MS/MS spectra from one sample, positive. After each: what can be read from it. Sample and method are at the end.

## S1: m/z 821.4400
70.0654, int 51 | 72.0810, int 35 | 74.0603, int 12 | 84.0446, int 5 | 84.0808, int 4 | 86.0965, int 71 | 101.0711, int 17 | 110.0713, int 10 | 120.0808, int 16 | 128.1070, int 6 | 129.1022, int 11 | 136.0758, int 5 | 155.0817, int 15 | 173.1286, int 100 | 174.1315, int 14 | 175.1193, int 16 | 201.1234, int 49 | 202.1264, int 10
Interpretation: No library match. No formula scored well. Fragments with one fitting formula: 173.1286 C8H17N2O2+, 155.0817 C7H11N2O2+, 128.1070 C7H14NO+, 120.0808 C8H10N+, 110.0713 C5H8N3+, 101.0711 C4H9N2O+, 86.0965 C5H12N+, 74.0603 C3H8NO+, 72.0810 C4H10N+, 70.0654 C4H8N+. Retention 180 s.

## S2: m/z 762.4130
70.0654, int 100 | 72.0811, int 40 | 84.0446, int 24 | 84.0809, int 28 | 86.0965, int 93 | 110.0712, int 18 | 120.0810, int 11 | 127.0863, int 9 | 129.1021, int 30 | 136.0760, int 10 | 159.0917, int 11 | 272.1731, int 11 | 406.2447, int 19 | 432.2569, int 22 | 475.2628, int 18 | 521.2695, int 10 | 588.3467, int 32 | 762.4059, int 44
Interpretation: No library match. No formula scored well. Fragments with one fitting formula: 159.0917 C10H11N2+, 136.0760 C8H10NO+, 120.0810 C8H10N+, 110.0712 C5H8N3+, 86.0965 C5H12N+, 84.0809 C5H10N+, 84.0446 C4H6NO+, 72.0811 C4H10N+, 70.0654 C4H8N+. Retention 180 s.

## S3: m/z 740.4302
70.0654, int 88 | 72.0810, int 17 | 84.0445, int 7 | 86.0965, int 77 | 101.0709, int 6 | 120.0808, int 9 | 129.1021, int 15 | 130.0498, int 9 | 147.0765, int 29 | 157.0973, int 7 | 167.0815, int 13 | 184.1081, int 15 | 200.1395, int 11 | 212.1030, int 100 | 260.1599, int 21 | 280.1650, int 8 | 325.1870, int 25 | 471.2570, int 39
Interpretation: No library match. No formula scored well. Fragments with one fitting formula: 167.0815 C8H11N2O2+, 157.0973 C7H13N2O2+, 147.0765 C5H11N2O3+, 130.0498 C5H8NO3+, 120.0808 C8H10N+, 101.0709 C4H9N2O+, 86.0965 C5H12N+, 84.0445 C4H6NO+, 72.0810 C4H10N+, 70.0654 C4H8N+. Retention 180 s.

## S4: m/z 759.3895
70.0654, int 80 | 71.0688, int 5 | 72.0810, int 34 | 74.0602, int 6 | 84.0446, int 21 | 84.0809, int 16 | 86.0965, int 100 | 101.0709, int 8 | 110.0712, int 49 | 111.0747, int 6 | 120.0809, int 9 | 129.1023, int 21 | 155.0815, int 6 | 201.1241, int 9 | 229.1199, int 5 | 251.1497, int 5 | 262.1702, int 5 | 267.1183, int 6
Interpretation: Likely formula C35H56N6O11 ([M+Na]+, ion C35H56N6NaO11+). Another ion of the same compound would help confirm this. Retention 181 s.
Peak formulas, by exact mass: m/z 155.0815 C7H11N2O2+ | m/z 120.0809 C8H10N+ | m/z 110.0712 C5H8N3+ | m/z 101.0709 C4H9N2O+ | m/z 86.0965 C5H12N+ | m/z 84.0809 C5H10N+ | m/z 84.0446 C4H6NO+ | m/z 74.0602 C3H8NO+ | m/z 72.0810 C4H10N+ | m/z 70.0654 C4H8N+

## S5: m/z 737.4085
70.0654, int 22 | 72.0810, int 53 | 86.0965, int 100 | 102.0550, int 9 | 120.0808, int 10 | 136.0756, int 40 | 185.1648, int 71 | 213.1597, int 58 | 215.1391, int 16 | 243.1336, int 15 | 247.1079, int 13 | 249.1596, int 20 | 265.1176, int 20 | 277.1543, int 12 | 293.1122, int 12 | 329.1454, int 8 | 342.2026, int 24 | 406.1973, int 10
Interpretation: Likely formula C35H56N6O11 ([M+H]+, ion C35H57N6O11+). Retention 181 s.
Peak formulas, by exact mass: m/z 406.1973 C20H28N3O6+ | m/z 342.2026 C16H28N3O5+ | m/z 277.1543 C15H21N2O3+ | m/z 265.1176 C13H17N2O4+ | m/z 249.1596 C14H21N2O2+ | m/z 247.1079 C13H15N2O3+ | m/z 243.1336 C11H19N2O4+ | m/z 215.1391 C10H19N2O3+ | m/z 213.1597 C11H21N2O2+ | m/z 185.1648 C10H21N2O+ | m/z 136.0756 C8H10NO+ | m/z 120.0808 C8H10N+ | m/z 102.0550 C4H8NO2+ | m/z 86.0965 C5H12N+ | m/z 72.0810 C4H10N+ | m/z 70.0654 C4H8N+

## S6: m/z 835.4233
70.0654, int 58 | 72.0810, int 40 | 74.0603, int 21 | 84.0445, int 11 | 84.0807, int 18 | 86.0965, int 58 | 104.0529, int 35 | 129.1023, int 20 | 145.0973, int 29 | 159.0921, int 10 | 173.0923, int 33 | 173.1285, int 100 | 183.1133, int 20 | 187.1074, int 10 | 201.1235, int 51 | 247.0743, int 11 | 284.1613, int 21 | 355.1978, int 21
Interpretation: Best ion formula, uncertain: C35H63N8O13S+. Retention 181 s.
Possible structures for C35H62N8O13S [M+H]+ (probability): CSCCC(NC(=O)C(C)NC(=O)C(NC(=O)C(NC(=O)C(N)C(C)O)C(C)C)C(C)O)C(=O)NC(CC(=O)O)C(=O)NC(C(=O)NC(C(=O)O)C(C)C)C(C)C (in silico): 13% | none of these: 87%
Peak formulas, by exact mass: m/z 201.1235 C9H17N2O3+ | m/z 187.1074 C8H15N2O3+ | m/z 173.1285 C8H17N2O2+ | m/z 173.0923 C7H13N2O3+ | m/z 159.0921 C10H11N2+ | m/z 145.0973 C6H13N2O2+ | m/z 104.0529 C4H10NS+ | m/z 86.0965 C5H12N+ | m/z 84.0807 C5H10N+ | m/z 84.0445 C4H6NO+ | m/z 74.0603 C3H8NO+ | m/z 72.0810 C4H10N+ | m/z 70.0654 C4H8N+

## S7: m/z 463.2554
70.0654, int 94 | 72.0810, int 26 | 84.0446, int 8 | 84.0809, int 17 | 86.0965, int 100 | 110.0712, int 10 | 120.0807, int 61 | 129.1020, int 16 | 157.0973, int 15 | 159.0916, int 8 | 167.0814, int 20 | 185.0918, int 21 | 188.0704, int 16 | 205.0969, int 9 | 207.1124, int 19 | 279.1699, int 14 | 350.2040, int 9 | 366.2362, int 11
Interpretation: Best ion formula, uncertain: C23H35N4O6+. Retention 182 s.
Peak formulas, by exact mass: m/z 279.1699 C15H23N2O3+ loss of C8H12N2O3 | m/z 207.1124 C11H15N2O2+ | m/z 205.0969 C11H13N2O2+ | m/z 188.0704 C11H10NO2+ | m/z 185.0918 C8H13N2O3+ | m/z 167.0814 C8H11N2O2+ | m/z 159.0916 C10H11N2+ | m/z 157.0973 C7H13N2O2+ | m/z 120.0807 C8H10N+ | m/z 110.0712 C5H8N3+ | m/z 86.0965 C5H12N+ | m/z 84.0809 C5H10N+ | m/z 84.0446 C4H6NO+ | m/z 72.0810 C4H10N+ | m/z 70.0654 C4H8N+

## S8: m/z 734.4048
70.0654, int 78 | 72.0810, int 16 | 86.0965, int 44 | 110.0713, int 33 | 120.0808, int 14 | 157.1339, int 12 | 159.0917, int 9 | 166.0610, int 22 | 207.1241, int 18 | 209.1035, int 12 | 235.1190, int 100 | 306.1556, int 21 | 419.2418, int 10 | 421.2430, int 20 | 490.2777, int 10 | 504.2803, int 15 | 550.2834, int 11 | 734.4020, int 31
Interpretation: Likely formula C33H57N7O10 ([M+Na]+, ion C33H57N7NaO10+). Another ion of the same compound would help confirm this. Retention 182 s.
Peak formulas, by exact mass: m/z 734.4020 C33H57N7NaO10+ (precursor) | m/z 235.1190 C11H15N4O2+ | m/z 209.1035 C9H13N4O2+ | m/z 207.1241 C10H15N4O+ | m/z 166.0610 C7H8N3O2+ | m/z 159.0917 C10H11N2+ | m/z 157.1339 C8H17N2O+ | m/z 120.0808 C8H10N+ | m/z 110.0713 C5H8N3+ | m/z 86.0965 C5H12N+ | m/z 72.0810 C4H10N+ | m/z 70.0654 C4H8N+

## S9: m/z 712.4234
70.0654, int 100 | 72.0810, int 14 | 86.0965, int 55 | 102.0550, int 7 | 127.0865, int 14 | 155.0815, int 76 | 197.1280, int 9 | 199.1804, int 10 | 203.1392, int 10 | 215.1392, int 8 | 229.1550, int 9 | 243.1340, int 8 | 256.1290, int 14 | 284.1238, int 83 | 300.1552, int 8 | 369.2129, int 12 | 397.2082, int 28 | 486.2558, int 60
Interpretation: Likely formula C33H57N7O10 ([M+H]+, ion C33H58N7O10+). Retention 183 s.
Peak formulas, by exact mass: m/z 486.2558 C21H36N5O8+ | m/z 300.1552 C13H22N3O5+ | m/z 284.1238 C12H18N3O5+ | m/z 256.1290 C11H18N3O4+ | m/z 243.1340 C11H19N2O4+ | m/z 229.1550 C11H21N2O3+ | m/z 215.1392 C10H19N2O3+ | m/z 203.1392 C9H19N2O3+ | m/z 199.1804 C11H23N2O+ | m/z 197.1280 C10H17N2O2+ | m/z 155.0815 C7H11N2O2+ | m/z 127.0865 C6H11N2O+ | m/z 102.0550 C4H8NO2+ | m/z 86.0965 C5H12N+ | m/z 72.0810 C4H10N+ | m/z 70.0654 C4H8N+

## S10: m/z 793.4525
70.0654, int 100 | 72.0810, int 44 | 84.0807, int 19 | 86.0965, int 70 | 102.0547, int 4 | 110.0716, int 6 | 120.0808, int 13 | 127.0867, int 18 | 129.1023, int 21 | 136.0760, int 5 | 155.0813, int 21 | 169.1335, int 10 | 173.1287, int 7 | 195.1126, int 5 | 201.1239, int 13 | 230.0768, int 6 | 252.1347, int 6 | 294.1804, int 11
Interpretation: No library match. No formula scored well. Fragments with one fitting formula: 173.1287 C8H17N2O2+, 169.1335 C9H17N2O+, 136.0760 C8H10NO+, 127.0867 C6H11N2O+, 120.0808 C8H10N+, 86.0965 C5H12N+, 84.0807 C5H10N+, 72.0810 C4H10N+, 70.0654 C4H8N+. Retention 185 s.

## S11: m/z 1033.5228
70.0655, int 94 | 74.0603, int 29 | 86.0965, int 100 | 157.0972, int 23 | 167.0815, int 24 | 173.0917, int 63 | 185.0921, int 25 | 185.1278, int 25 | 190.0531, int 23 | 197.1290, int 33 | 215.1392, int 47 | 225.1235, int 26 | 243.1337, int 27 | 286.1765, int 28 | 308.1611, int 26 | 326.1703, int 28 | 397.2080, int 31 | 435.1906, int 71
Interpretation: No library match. No formula scored well. Fragments with one fitting formula: 173.0917 C7H13N2O3+, 167.0815 C8H11N2O2+, 157.0972 C7H13N2O2+, 86.0965 C5H12N+, 74.0603 C3H8NO+, 70.0655 C4H8N+. Retention 185 s.

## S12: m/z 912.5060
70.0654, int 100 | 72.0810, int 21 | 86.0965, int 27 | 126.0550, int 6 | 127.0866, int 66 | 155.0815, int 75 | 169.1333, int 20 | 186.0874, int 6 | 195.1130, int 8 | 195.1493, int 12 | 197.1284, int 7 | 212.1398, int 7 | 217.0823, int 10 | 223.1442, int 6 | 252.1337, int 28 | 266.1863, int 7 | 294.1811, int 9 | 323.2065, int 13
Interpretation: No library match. No formula scored well. Fragments with one fitting formula: 155.0815 C7H11N2O2+, 127.0866 C6H11N2O+, 126.0550 C6H8NO2+, 86.0965 C5H12N+, 72.0810 C4H10N+, 70.0654 C4H8N+. Retention 186 s.

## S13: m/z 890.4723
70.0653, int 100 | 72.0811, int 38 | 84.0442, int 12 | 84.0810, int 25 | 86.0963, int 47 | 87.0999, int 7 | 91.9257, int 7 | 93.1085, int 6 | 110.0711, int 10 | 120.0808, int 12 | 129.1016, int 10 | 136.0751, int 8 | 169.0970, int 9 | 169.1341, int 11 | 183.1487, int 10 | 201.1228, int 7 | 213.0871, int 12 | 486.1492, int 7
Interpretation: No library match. No formula scored well. Fragments with one fitting formula: 169.1341 C9H17N2O+, 120.0808 C8H10N+, 110.0711 C5H8N3+, 86.0963 C5H12N+, 84.0810 C5H10N+, 84.0442 C4H6NO+, 72.0811 C4H10N+, 70.0653 C4H8N+. Retention 186 s.

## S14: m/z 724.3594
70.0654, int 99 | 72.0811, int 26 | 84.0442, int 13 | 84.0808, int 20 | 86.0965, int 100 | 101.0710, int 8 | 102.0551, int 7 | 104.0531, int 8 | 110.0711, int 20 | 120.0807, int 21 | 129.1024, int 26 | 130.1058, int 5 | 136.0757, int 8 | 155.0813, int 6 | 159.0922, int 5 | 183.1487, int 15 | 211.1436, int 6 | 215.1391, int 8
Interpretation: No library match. Tentative formulas, best first: C43H54N3O3S2+ (95% of fragment height). Fragments with one fitting formula: 159.0922 C10H11N2+, 136.0757 C8H10NO+, 120.0807 C8H10N+, 110.0711 C5H8N3+, 102.0551 C4H8NO2+, 101.0710 C4H9N2O+, 86.0965 C5H12N+, 84.0808 C5H10N+, 84.0442 C4H6NO+, 72.0811 C4H10N+, 70.0654 C4H8N+. Retention 187 s.

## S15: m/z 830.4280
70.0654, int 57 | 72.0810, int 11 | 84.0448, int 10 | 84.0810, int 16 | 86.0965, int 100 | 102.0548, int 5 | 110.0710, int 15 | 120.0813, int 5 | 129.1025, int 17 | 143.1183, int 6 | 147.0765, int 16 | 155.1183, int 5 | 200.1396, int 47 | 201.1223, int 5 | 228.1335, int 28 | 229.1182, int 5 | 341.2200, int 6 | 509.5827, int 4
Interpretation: Best ion formula, uncertain: C35H60N9O14+. Retention 187 s.
Peak formulas, by exact mass: m/z 229.1182 C10H17N2O4+ | m/z 228.1335 C10H18N3O3+ | m/z 200.1396 C9H18N3O2+ | m/z 155.1183 C8H15N2O+ | m/z 147.0765 C5H11N2O3+ | m/z 143.1183 C7H15N2O+ | m/z 120.0813 C8H10N+ | m/z 110.0710 C5H8N3+ | m/z 102.0548 C4H8NO2+ | m/z 86.0965 C5H12N+ | m/z 84.0810 C5H10N+ | m/z 84.0448 C4H6NO+ | m/z 72.0810 C4H10N+ | m/z 70.0654 C4H8N+

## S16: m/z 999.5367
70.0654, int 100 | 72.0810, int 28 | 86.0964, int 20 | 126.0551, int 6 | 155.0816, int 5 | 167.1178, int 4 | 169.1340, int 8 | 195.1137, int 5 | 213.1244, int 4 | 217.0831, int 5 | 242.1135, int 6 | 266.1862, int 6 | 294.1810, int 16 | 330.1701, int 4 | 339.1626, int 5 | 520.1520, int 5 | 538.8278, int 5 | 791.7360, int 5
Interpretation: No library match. No formula scored well. Fragments with one fitting formula: 169.1340 C9H17N2O+, 126.0551 C6H8NO2+, 86.0964 C5H12N+, 72.0810 C4H10N+, 70.0654 C4H8N+. Retention 188 s.

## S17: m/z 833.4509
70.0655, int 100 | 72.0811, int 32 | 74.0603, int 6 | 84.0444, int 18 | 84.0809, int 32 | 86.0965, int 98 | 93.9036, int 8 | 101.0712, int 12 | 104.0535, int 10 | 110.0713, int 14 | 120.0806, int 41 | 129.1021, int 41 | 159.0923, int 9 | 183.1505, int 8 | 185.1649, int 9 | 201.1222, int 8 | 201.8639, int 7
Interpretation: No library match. No formula scored well. Fragments with one fitting formula: 159.0923 C10H11N2+, 120.0806 C8H10N+, 110.0713 C5H8N3+, 101.0712 C4H9N2O+, 86.0965 C5H12N+, 84.0809 C5H10N+, 84.0444 C4H6NO+, 74.0603 C3H8NO+, 72.0811 C4H10N+, 70.0655 C4H8N+. Retention 188 s.

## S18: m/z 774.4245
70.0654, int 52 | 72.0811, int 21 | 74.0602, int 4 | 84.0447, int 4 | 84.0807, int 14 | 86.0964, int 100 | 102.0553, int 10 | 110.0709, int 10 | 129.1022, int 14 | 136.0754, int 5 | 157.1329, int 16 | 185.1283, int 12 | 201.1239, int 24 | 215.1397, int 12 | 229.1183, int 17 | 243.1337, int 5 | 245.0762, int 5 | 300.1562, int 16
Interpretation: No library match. No formula scored well. Fragments with one fitting formula: 110.0709 C5H8N3+, 102.0553 C4H8NO2+, 86.0964 C5H12N+, 84.0807 C5H10N+, 72.0811 C4H10N+, 70.0654 C4H8N+. Retention 189 s.

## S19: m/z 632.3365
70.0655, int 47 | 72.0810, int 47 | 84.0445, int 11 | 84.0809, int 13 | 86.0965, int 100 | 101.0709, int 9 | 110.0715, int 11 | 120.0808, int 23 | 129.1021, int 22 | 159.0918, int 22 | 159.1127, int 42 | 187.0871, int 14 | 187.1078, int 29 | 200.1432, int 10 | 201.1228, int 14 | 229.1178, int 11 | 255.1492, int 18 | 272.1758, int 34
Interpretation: Tentatively CCC(C)C(NC(=O)C(CC(C)C)NC(=O)C(Cc1c[nH]c2ccccc12)NC(=O)C(N)CO)C(=O)NC(CC(N)=O)C(=O)O or a related isomer (C30H45N7O8, [M+H]+). Retention 189 s.
Peak formulas, by exact mass: m/z 272.1758 C16H22N3O+ | m/z 255.1492 C16H19N2O+ | m/z 229.1178 C10H17N2O4+ | m/z 201.1228 C9H17N2O3+ | m/z 200.1432 C14H18N+ | m/z 187.1078 C8H15N2O3+ | m/z 187.0871 C11H11N2O+ | m/z 159.1127 C7H15N2O2+ | m/z 159.0918 C10H11N2+ | m/z 120.0808 C8H10N+ | m/z 110.0715 C5H8N3+ | m/z 101.0709 C4H9N2O+ | m/z 86.0965 C5H12N+ | m/z 84.0809 C5H10N+ | m/z 84.0445 C4H6NO+ | m/z 72.0810 C4H10N+ | m/z 70.0655 C4H8N+

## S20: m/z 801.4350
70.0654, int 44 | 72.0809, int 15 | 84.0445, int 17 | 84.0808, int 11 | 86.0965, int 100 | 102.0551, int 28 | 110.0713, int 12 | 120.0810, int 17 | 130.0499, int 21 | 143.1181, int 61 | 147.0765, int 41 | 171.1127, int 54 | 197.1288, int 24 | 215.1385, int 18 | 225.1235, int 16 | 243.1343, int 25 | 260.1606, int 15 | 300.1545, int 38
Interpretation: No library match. No formula scored well. Fragments with one fitting formula: 147.0765 C5H11N2O3+, 143.1181 C7H15N2O+, 130.0499 C5H8NO3+, 120.0810 C8H10N+, 110.0713 C5H8N3+, 102.0551 C4H8NO2+, 86.0965 C5H12N+, 84.0808 C5H10N+, 84.0445 C4H6NO+, 72.0809 C4H10N+, 70.0654 C4H8N+. Retention 190 s.

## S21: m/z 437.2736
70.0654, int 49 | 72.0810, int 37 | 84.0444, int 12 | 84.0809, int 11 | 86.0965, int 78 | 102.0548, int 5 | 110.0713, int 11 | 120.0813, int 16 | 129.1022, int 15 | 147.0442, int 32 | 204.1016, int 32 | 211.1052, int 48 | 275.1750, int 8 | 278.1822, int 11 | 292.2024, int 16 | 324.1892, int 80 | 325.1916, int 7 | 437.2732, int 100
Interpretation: Likely formula C20H38N4O5 ([M+Na]+, ion C20H38N4NaO5+). Retention 190 s.
Peak formulas, by exact mass: m/z 437.2732 C20H38N4NaO5+ (precursor) | m/z 324.1892 C14H27N3NaO4+ loss of C6H11NO | m/z 211.1052 C8H16N2NaO3+ | m/z 204.1016 C12H14NO2+ | m/z 147.0442 C9H7O2+ | m/z 120.0813 C8H10N+ | m/z 110.0713 C5H8N3+ | m/z 102.0548 C4H8NO2+ | m/z 86.0965 C5H12N+ | m/z 84.0809 C5H10N+ | m/z 84.0444 C4H6NO+ | m/z 72.0810 C4H10N+ | m/z 70.0654 C4H8N+

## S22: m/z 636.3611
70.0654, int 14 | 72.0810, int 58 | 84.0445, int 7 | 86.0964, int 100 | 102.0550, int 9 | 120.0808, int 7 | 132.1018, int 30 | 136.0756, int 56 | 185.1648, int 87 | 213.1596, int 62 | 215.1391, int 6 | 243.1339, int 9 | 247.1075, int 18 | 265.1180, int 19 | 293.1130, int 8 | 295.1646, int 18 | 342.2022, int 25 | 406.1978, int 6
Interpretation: Likely formula C31H49N5O9 ([M+H]+, ion C31H50N5O9+). Retention 190 s.
Peak formulas, by exact mass: m/z 406.1978 C20H28N3O6+ | m/z 342.2022 C16H28N3O5+ | m/z 295.1646 C15H23N2O4+ | m/z 293.1130 C14H17N2O5+ | m/z 265.1180 C13H17N2O4+ | m/z 247.1075 C13H15N2O3+ | m/z 243.1339 C11H19N2O4+ | m/z 215.1391 C10H19N2O3+ | m/z 213.1596 C11H21N2O2+ | m/z 185.1648 C10H21N2O+ | m/z 136.0756 C8H10NO+ | m/z 132.1018 C6H14NO2+ | m/z 120.0808 C8H10N+ | m/z 102.0550 C4H8NO2+ | m/z 86.0964 C5H12N+ | m/z 84.0445 C4H6NO+ | m/z 72.0810 C4H10N+ | m/z 70.0654 C4H8N+

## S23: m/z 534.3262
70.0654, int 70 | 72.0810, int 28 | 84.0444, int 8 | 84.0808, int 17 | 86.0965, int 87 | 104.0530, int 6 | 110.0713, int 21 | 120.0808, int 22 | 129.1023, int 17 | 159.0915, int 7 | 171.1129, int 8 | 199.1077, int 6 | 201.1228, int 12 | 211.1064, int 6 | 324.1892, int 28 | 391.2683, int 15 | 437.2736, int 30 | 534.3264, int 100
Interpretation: Best ion formula, uncertain: C25H45N5NaO6+. Another ion of the same compound would help confirm this. Retention 190 s.
Peak formulas, by exact mass: m/z 534.3264 C25H45N5NaO6+ (precursor) | m/z 437.2736 C20H38N4NaO5+ loss of C5H7NO | m/z 391.2683 C19H36N4NaO3+ loss of C6H9NO3 | m/z 201.1228 C9H17N2O3+ | m/z 199.1077 C9H15N2O3+ | m/z 171.1129 C8H15N2O2+ | m/z 159.0915 C10H11N2+ | m/z 120.0808 C8H10N+ | m/z 110.0713 C5H8N3+ | m/z 86.0965 C5H12N+ | m/z 84.0808 C5H10N+ | m/z 84.0444 C4H6NO+ | m/z 72.0810 C4H10N+ | m/z 70.0654 C4H8N+

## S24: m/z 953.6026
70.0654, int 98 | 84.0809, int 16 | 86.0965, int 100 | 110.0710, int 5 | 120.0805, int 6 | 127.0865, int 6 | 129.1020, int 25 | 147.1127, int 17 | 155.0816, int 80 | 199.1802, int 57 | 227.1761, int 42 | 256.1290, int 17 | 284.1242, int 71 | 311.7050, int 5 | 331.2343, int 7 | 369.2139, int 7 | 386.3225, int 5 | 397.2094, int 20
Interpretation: Likely formula C45H80N10O12 ([M+H]+, ion C45H81N10O12+). Retention 191 s.
Peak formulas, by exact mass: m/z 256.1290 C11H18N3O4+ | m/z 227.1761 C12H23N2O2+ | m/z 199.1802 C11H23N2O+ | m/z 155.0816 C7H11N2O2+ | m/z 147.1127 C6H15N2O2+ | m/z 127.0865 C6H11N2O+ | m/z 120.0805 C8H10N+ | m/z 110.0710 C5H8N3+ | m/z 86.0965 C5H12N+ | m/z 84.0809 C5H10N+ | m/z 70.0654 C4H8N+

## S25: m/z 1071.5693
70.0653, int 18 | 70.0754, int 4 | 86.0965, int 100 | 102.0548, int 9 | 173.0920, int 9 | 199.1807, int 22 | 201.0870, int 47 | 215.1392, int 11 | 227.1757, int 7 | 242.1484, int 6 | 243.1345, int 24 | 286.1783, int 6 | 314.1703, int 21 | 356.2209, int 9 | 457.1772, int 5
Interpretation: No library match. No formula scored well. Fragments with one fitting formula: 173.0920 C7H13N2O3+, 102.0548 C4H8NO2+, 86.0965 C5H12N+, 70.0653 C4H8N+. Retention 193 s.

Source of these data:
Sample origin: Mus musculus
MS platform: Q Exactive
Run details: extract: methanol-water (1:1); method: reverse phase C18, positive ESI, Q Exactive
Data set: ABX 3D Mouse Plates 1-16
Repository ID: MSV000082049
